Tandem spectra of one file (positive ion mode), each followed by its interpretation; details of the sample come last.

{"spectrum": 1, "pepmass": 398.2542, "mass": [122.0363, 131.0486, 137.0595, 138.0625, 145.0624, 151.0727, 163.0745, 164.0781, 173.0978, 177.0903, 178.0959, 191.1068, 261.1833, 262.1871], "rel": [16, 119, 999, 73, 48, 18, 408, 55, 17, 122, 23, 33, 109, 19], "ann": ["", "C9H7O+", "C8H9O2+", "", "", "", "C10H11O2+", "", "", "C11H13O2+", "", "", "C17H25O2+ (loss of C4H11NO4)", ""]}
Annotation: Tentatively Diacetoxy-6-gingerdiol, CCCCCC(CC(CCc1ccc(O)c(OC)c1)OC(C)=O)OC(C)=O or a related isomer (C21H32O6, [M+NH4]+). Class: Fatty Acyls. Elutes at 7.1 min.
Possible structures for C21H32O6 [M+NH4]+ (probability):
Diacetoxy-6-gingerdiol, CCCCCC(CC(CCc1ccc(O)c(OC)c1)OC(C)=O)OC(C)=O, p=65%
not listed, p=35%

{"spectrum": 2, "pepmass": 256.2637, "mass": [88.0748, 102.0920, 102.1296, 116.1065, 158.1549, 172.1700, 173.1732, 186.1853, 187.1884, 198.1843, 212.2363, 214.2196, 254.2457, 256.2641], "rel": [41, 66, 21, 13, 17, 580, 61, 92, 24, 73, 36, 13, 47, 999], "ann": ["C4H10NO+ (loss of C12H24)", "C5H12NO+ (loss of C11H22)", "", "", "", "C10H22NO+ (loss of C6H12)", "", "C11H24NO+ (loss of C5H10)", "", "C12H24NO+ (loss of C4H10)", "C14H30N+ (loss of C2H4O)", "", "", "C16H34NO+ (precursor)"]}
Annotation: [M+H]+ of C16H33NO; best candidate, uncertain: N-hexyldecanamide, CCCCCCCCCC(=O)NCCCCCC. Class: Fatty Acyls. Elutes at 7.8 min.
Possible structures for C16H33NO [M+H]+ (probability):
N-hexyldecanamide, CCCCCCCCCC(=O)NCCCCCC, p=68%
not listed, p=32%

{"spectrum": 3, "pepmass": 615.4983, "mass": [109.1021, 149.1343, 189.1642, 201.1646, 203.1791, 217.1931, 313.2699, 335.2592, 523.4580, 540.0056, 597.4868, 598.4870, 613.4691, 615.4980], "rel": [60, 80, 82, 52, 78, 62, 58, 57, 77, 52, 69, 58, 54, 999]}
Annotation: Ion formula C39H67O5+; adduct and structure open. Elutes at 10.4 min.

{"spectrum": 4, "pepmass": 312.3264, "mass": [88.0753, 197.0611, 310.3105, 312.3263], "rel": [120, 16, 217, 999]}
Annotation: Ion formula C20H42NO+; adduct and structure open. Elutes at 9.4 min.

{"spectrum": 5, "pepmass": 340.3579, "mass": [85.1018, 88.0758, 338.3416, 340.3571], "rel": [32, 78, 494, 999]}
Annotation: Likely formula C22H45NO ([M+H]+, ion C22H46NO+). Elutes at 10.0 min.

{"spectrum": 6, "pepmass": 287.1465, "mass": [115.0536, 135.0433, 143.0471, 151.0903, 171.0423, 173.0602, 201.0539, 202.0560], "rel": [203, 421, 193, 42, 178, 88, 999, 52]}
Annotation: Tentative composition C17H20NO3+. The selected precursor is its M+1 isotope peak. Elutes at 9.4 min.

{"spectrum": 7, "pepmass": 305.2111, "mass": [115.0536, 117.0694, 122.0355, 137.0592, 138.0626, 143.0489, 145.0647, 146.0683, 162.0662, 163.0719, 175.0766, 177.0907, 178.0941, 189.0914], "rel": [26, 135, 74, 999, 51, 31, 482, 55, 146, 25, 28, 368, 39, 19], "ann": ["", "C9H9+ (loss of C10H20O3)", "", "C8H9O2+ (loss of C11H20O)", "", "", "C10H9O+ (loss of C9H20O2)", "", "", "", "", "C11H13O2+ (loss of C8H16O)", "", ""]}
Annotation: Likely 8-Gingerol, CCCCCCCC(O)CC(=O)CCc1ccc(O)c(OC)c1 (C19H30O4, [M+H-H2O]+). Class: Phenols. Elutes at 6.6 min.
Possible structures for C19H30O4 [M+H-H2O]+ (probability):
8-Gingerol, CCCCCCCC(O)CC(=O)CCc1ccc(O)c(OC)c1, p=73%
not listed, p=27%

{"spectrum": 8, "pepmass": 256.2635, "mass": [69.0695, 84.0813, 172.1664, 238.2544, 256.2632], "rel": [102, 105, 50, 148, 999], "ann": ["C5H9+ (loss of C11H25NO)", "C5H10N+ (loss of C11H24O)", "", "", "C16H34NO+ (precursor)"]}
Annotation: Likely formula C16H33NO ([M+H]+, ion C16H34NO+). Elutes at 9.2 min.

{"spectrum": 9, "pepmass": 291.1597, "mass": [107.0470, 117.0322, 135.1166, 137.0580, 141.0901, 143.0496, 145.0277, 149.0615, 151.0749, 152.0789, 177.0544, 241.1213, 273.1458, 291.1578], "rel": [42, 41, 38, 111, 53, 81, 153, 49, 999, 62, 241, 37, 35, 61], "ann": ["", "", "", "", "C8H13O2+ (loss of C9H10O2)", "C10H7O+ (loss of C7H16O3)", "C9H5O2+ (loss of C8H18O2)", "", "C9H11O2+ (loss of C8H12O2)", "", "C10H9O3+ (loss of C7H14O)", "", "", "C17H23O4+ (precursor)"]}
Annotation: [M+H]+ of C17H22O4; best candidate, uncertain: [6]-Dehydrogingerdione, CCCCCC(=O)CC(=O)C=Cc1ccc(O)c(OC)c1. Elutes at 7.2 min.
Possible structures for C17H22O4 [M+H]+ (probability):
[6]-Dehydrogingerdione, CCCCCC(=O)CC(=O)C=Cc1ccc(O)c(OC)c1, p=65%
not listed, p=35%

{"spectrum": 10, "pepmass": 412.2704, "mass": [97.0290, 109.1025, 146.0727, 151.0753, 152.0787, 155.0100, 177.0908, 178.0927, 191.1063, 192.1098, 205.1215, 275.2008, 276.2044, 313.2766], "rel": [56, 22, 38, 999, 110, 47, 544, 48, 163, 21, 42, 144, 32, 84], "ann": ["C5H5O2+", "", "", "C9H11O2+", "", "", "C11H13O2+", "", "C12H15O2+", "", "C13H17O2+", "C18H27O2+ (loss of C4H11NO4)", "", ""]}
Annotation: Likely CCCCCC(CC(CCc1ccc(OC)c(OC)c1)OC(C)=O)OC(C)=O or a close isomer (C22H34O6, [M+NH4]+). Class: Fatty Acyls. Elutes at 7.5 min.
Possible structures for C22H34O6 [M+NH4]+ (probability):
CCCCCC(CC(CCc1ccc(OC)c(OC)c1)OC(C)=O)OC(C)=O, p=75%
not listed, p=25%

{"spectrum": 11, "pepmass": 585.4306, "mass": [105.0693, 109.1008, 119.0855, 133.1011, 145.1007, 157.1008, 159.1162, 171.1173, 175.1488, 185.1320, 197.1329, 221.1543, 302.1754, 585.4313], "rel": [184, 999, 159, 287, 331, 245, 334, 194, 241, 155, 225, 387, 267, 183], "ann": ["C8H9+", "C8H13+", "C9H11+", "C10H13+", "C11H13+", "C12H13+", "C12H15+", "C13H15+", "C13H19+", "C14H17+", "C15H17+", "C14H21O2+", "", "C40H57O3+ (precursor)"]}
Annotation: Likely formula C40H56O3 ([M+H]+, ion C40H57O3+). Class: Prenol lipids. Elutes at 9.1 min.
Possible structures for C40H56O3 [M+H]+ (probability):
Antheraxanthin, CC(C=CC=C(C)C=CC1=C(C)CC(O)CC1(C)C)=CC=CC=C(C)C=CC=C(C)C=CC12OC1(C)CC(O)CC2(C)C, p=24%
capsanthin, CC(C=CC=C(C)C=CC(=O)C1(C)CC(O)CC1(C)C)=CC=CC=C(C)C=CC=C(C)C=CC1=C(C)CC(O)CC1(C)C, p=21%
CC(=O)CCCC(C)(C)C(=O)C=CC(C)=CC=CC(C)=CC=CC=C(C)C=CC=C(C)C=CC12OC1(C)CCCC2(C)C, p=4%
not listed, p=51%

{"spectrum": 12, "pepmass": 542.3229, "mass": [86.0963, 104.1073, 137.0596, 146.9815, 184.0740, 310.1386, 337.2757, 439.2296, 483.2485, 484.2493, 485.2564, 539.3073, 540.3110, 542.3192], "rel": [71, 355, 68, 230, 367, 40, 103, 38, 999, 279, 85, 323, 83, 158], "ann": ["C5H12N+", "C5H14NO+", "C8H9O2+", "C2H5NaO4P+", "", "C10H26NNaO6P+", "C24H35N+•", "", "C23H41NaO7P+ (loss of C3H9N)", "", "", "", "", "C26H50NNaO7P+ (precursor)"]}
Annotation: Tentatively the lipid LPC 18:2 (C26H50NO7P, [M+Na]+). Elutes at 6.9 min.

{"spectrum": 13, "pepmass": 248.2010, "mass": [79.0545, 91.0545, 93.0690, 95.0490, 98.0596, 105.0452, 105.0695, 107.0857, 109.0659, 119.0607, 126.0922, 133.1013, 147.1159, 154.1239], "rel": [931, 999, 140, 175, 193, 290, 639, 937, 150, 243, 534, 173, 162, 265], "ann": ["C6H7+ (loss of C10H19NO)", "C7H7+ (loss of C9H19NO)", "C7H9+ (loss of C9H17NO)", "C6H7O+ (loss of C10H19N)", "C5H8NO+ (loss of C11H18)", "", "C8H9+ (loss of C8H17NO)", "C8H11+ (loss of C8H15NO)", "", "", "", "C10H13+ (loss of C6H13NO)", "C11H15+ (loss of C5H11NO)", ""]}
Annotation: Probably FA 12:4 amide of isobutylamine, C16H25NO, as [M+H]+. Elutes at 6.8 min.

{"spectrum": 14, "pepmass": 429.3730, "mass": [109.1030, 163.1094, 164.0828, 165.0911, 166.0977, 175.1140, 177.0926, 187.1124, 191.1056, 205.1229, 219.1383, 427.3518, 429.3732], "rel": [105, 157, 165, 999, 132, 60, 160, 54, 97, 162, 62, 83, 138], "ann": ["", "", "C10H12O2+•", "C10H13O2+", "C10H14O2+•", "", "", "C13H15O+", "C12H15O2+", "C13H17O2+", "C14H19O2+", "", "C29H49O2+ (precursor)"]}
Annotation: Likely formula C29H48O2 ([M+H]+, ion C29H49O2+). Class: Prenol lipids. Elutes at 9.8 min.
Possible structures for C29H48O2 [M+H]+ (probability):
C=C(C)CCCC(C)CCCC(C)CCCC1(C)CCc2c(C)c(O)c(C)c(C)c2O1, p=30%
C=C(C)C(CCC(C)CCCC(C)C)CCC1(C)CCc2c(C)c(O)c(C)c(C)c2O1, p=3%
not listed, p=67%

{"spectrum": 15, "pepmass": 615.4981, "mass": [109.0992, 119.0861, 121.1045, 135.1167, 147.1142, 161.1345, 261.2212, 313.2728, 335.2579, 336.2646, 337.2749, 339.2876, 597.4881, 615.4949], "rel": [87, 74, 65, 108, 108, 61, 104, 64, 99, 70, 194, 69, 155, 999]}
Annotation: Ion formula C39H67O5+; adduct and structure open. This scan alone may not settle the call. Elutes at 10.5 min.

{"spectrum": 16, "pepmass": 268.2637, "mass": [60.0465, 69.0698, 83.0862, 97.1012, 156.1739, 170.1894, 172.1628, 184.2082, 212.2020, 226.2527, 227.2219, 227.2523, 228.2587, 268.2643], "rel": [27, 31, 48, 36, 59, 77, 34, 82, 44, 999, 22, 104, 22, 159], "ann": ["", "", "C6H11+ (loss of C11H23NO)", "", "C10H22N+ (loss of C7H12O)", "C11H24N+ (loss of C6H10O)", "", "", "", "C15H32N+ (loss of C2H2O)", "", "", "", "C17H34NO+ (precursor)"]}
Annotation: Tentative composition C17H34NO+. The call may need more than this one scan. Elutes at 8.1 min.

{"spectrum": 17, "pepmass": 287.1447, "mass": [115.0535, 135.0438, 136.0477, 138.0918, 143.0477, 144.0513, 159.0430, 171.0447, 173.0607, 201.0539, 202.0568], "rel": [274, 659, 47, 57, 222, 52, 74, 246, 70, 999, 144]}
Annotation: Small ions: 138.0918 C8H12NO+, 115.0535 C9H7+. Elutes at 9.3 min.

{"spectrum": 18, "pepmass": 429.3730, "mass": [139.0755, 149.0944, 153.0876, 163.1134, 164.0840, 165.0901, 166.0938, 175.1115, 177.0916, 179.1073, 191.1080, 205.1230, 233.1522, 429.3783], "rel": [37, 98, 35, 109, 179, 999, 95, 34, 174, 33, 113, 144, 51, 98], "ann": ["", "", "", "", "", "C10H13O2+", "", "", "C11H13O2+", "", "", "", "C15H21O2+ (loss of C14H28)", ""]}
Annotation: Ion formula C29H49O2+; adduct and structure open. Class: Prenol lipids. This scan alone may not settle the call. Elutes at 10.1 min.
Possible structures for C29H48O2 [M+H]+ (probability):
Cc1c(C)c2c(c(C)c1O)CCC(C)(C=CCC(C)CCCC(C)CCCC(C)C)O2, p=23%
not listed, p=77%

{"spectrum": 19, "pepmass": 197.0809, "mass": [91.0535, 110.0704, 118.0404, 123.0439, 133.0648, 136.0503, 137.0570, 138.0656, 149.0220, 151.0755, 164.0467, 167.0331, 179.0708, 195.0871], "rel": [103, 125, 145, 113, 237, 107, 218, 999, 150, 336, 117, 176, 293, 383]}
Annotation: Likely formula C10H12O4 ([M+H]+, ion C10H13O4+). Much of the strong signal is not assigned to this ion. Elutes at 6.8 min.

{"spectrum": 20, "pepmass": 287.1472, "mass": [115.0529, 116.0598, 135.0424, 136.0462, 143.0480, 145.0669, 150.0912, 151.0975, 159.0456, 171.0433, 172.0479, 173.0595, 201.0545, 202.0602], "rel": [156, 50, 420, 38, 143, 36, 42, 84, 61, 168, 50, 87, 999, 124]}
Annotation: Ion formula C17H20NO3+; adduct and structure open. Class: Benzodioxoles. The selected precursor is its M+1 isotope peak. Elutes at 9.4 min.

{"spectrum": 21, "pepmass": 279.2318, "mass": [67.0540, 79.0539, 81.0703, 93.0691, 95.0853, 107.0854, 109.0994, 119.0889, 121.1003, 131.0848, 135.1166, 137.0593, 137.1326, 149.1318], "rel": [260, 150, 576, 249, 999, 237, 241, 172, 191, 292, 227, 186, 148, 160], "ann": ["C5H7+", "C6H7+", "C6H9+ (loss of C12H22O2)", "C7H9+ (loss of C11H22O2)", "C7H11+ (loss of C11H20O2)", "C8H11+ (loss of C10H20O2)", "", "", "C9H13+ (loss of C9H18O2)", "C10H11+ (loss of C8H20O2)", "C10H15+ (loss of C8H16O2)", "C8H9O2+ (loss of C10H22)", "C10H17+ (loss of C8H14O2)", "C11H17+ (loss of C7H14O2)"]}
Annotation: Probably FA 18:3, C18H30O2, as [M+H]+. Elutes at 7.1 min.

{"spectrum": 22, "pepmass": 806.5698, "mass": [86.0954, 146.9808, 164.9947, 184.0728, 335.2592, 465.2301, 601.5202, 602.5228, 623.5031, 624.5056, 747.4940, 748.4974, 749.5078, 806.5676], "rel": [65, 690, 72, 327, 64, 59, 361, 215, 740, 348, 706, 361, 90, 999], "ann": ["C5H12N+", "C2H5NaO4P+", "", "", "C21H35O3+", "", "C39H69O4+", "", "", "", "C41H73NaO8P+ (loss of C3H9N)", "C41H74NaO8P+•", "C41H75NaO8P+ (loss of C3H7N)", "C44H82NNaO8P+ (precursor)"]}
Annotation: Tentative composition C44H82NNaO8P+. Class: Glycerophospholipids. Elutes at 8.7 min.

{"spectrum": 23, "pepmass": 714.5536, "mass": [184.0737, 245.2270, 250.2534, 262.2528, 263.2560, 272.2585, 280.2631, 504.4769, 516.4783, 517.4816, 518.4921, 534.4888, 535.4931, 696.5427], "rel": [63, 44, 118, 999, 228, 61, 156, 74, 278, 113, 65, 245, 93, 95], "ann": ["", "C18H29+", "C17H32N+", "C18H32N+", "", "C16H34NO2+", "C18H34NO+", "C33H62NO2+", "C34H62NO2+ (loss of C6H14O7)", "", "C34H64NO2+ (loss of C6H12O7)", "C34H64NO3+ (loss of C6H12O6)", "", "C40H74NO8+ (loss of H2O)"]}
Annotation: Tentatively the lipid HexCer 34:2;O3 (C40H75NO9, [M+H]+). Elutes at 9.9 min.

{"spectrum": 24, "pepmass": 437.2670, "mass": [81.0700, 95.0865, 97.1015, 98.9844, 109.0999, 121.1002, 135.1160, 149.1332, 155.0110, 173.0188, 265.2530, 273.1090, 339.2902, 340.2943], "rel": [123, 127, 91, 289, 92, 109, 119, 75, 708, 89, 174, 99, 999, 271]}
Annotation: Neutral losses: H3PO4 to 339.2902. Small ions: 135.1160 C10H15+, 97.1015 C7H13+, 81.0700 C6H9+. Elutes at 7.6 min.

{"spectrum": 25, "pepmass": 435.2516, "mass": [95.0850, 98.9849, 109.1022, 135.1172, 137.0582, 137.1287, 140.0657, 147.1182, 155.0110, 173.0210, 245.2258, 263.2359, 337.2717, 338.2769], "rel": [137, 411, 79, 88, 87, 98, 96, 126, 564, 230, 143, 192, 999, 253], "ann": ["C7H11+", "H4O4P+", "", "C10H15+", "", "", "", "", "C3H8O5P+", "C3H10O6P+", "C18H29+ (loss of C3H11O7P)", "C18H31O+ (loss of C3H9O6P)", "C21H37O3+ (loss of H3PO4)", ""]}
Annotation: Tentatively the lipid LPA 18:2 (C21H39O7P, [M+H]+). This scan alone may not settle the call. Elutes at 7.2 min.

{"spectrum": 26, "pepmass": 403.2096, "mass": [103.0548, 131.0481, 133.0649, 137.0592, 138.0614, 159.0392, 163.0739, 164.0784, 177.0916, 261.1826, 283.1670, 343.1877, 373.0928, 403.2082], "rel": [52, 107, 83, 954, 168, 79, 412, 72, 188, 86, 81, 212, 44, 999], "ann": ["C8H7+", "C9H7O+", "C9H9O+", "C8H9O2+", "", "", "", "", "C11H13O2+", "C15H26NaO2+ (loss of C6H6O4)", "C17H24NaO2+ (loss of C4H8O4)", "C19H28NaO4+ (loss of C2H4O2)", "", "C21H32NaO6+ (precursor)"]}
Annotation: Likely Diacetoxy-6-gingerdiol, CCCCCC(CC(CCc1ccc(O)c(OC)c1)OC(C)=O)OC(C)=O or a close isomer (C21H32O6, [M+Na]+). Class: Fatty Acyls. Elutes at 7.1 min.
Possible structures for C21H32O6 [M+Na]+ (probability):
Diacetoxy-6-gingerdiol, CCCCCC(CC(CCc1ccc(O)c(OC)c1)OC(C)=O)OC(C)=O, p=76%
not listed, p=24%

{"spectrum": 27, "pepmass": 282.2793, "mass": [83.0863, 97.1011, 115.0492, 128.1409, 142.1561, 156.1734, 170.1906, 184.2029, 198.2208, 201.0528, 226.2159, 240.2685, 241.2730, 282.2807], "rel": [118, 47, 40, 51, 54, 94, 99, 65, 83, 128, 73, 999, 162, 334], "ann": ["C6H11+ (loss of C12H25NO)", "C7H13+ (loss of C11H23NO)", "", "", "", "", "C11H24N+ (loss of C7H12O)", "", "C13H28N+ (loss of C5H8O)", "", "C14H28NO+ (loss of C4H8)", "C16H34N+ (loss of C2H2O)", "", "C18H36NO+ (precursor)"]}
Annotation: Tentative composition C18H36NO+. The call may need more than this one scan. Elutes at 8.4 min.
Possible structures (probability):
N-[(E)-hexadec-2-enyl]acetamide, CCCCCCCCCCCCCC=CCNC(C)=O as [M+H]+, p=28%
N-[(2S,3R)-3-hydroxyhexadecan-2-yl]acetamide, CCCCCCCCCCCCCC(O)C(C)NC(C)=O as [M+H-H2O]+, p=5%
not listed, p=67%

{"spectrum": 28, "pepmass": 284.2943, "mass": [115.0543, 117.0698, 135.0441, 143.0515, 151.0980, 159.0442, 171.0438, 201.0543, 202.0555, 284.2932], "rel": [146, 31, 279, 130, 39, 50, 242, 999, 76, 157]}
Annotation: Tentative composition C18H38NO+. This scan alone may not settle the call. Much of the strong signal is not assigned to this ion. Elutes at 9.7 min.

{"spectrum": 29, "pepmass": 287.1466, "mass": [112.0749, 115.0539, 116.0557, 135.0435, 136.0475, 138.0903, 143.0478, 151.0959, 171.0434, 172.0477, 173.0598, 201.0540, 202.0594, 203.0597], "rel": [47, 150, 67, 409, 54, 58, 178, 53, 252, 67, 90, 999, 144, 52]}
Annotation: Tentative composition C17H20NO3+. Class: Benzodioxoles. The selected precursor is its M+1 isotope peak. Elutes at 9.3 min.

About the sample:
Source given for the study: food metagenome
Mass spectrometer: maXis
Sample: method: C18 reverse phase UHPLC, ESI positive, Bruker maXis impact HD; setting: solid material, frozen; material: Other_vegetables_spices_mix_NFS; extract: ethanol-water (19:1); food category: food_source_plant
Title: GFOP - Food - Beverage - Data set 1
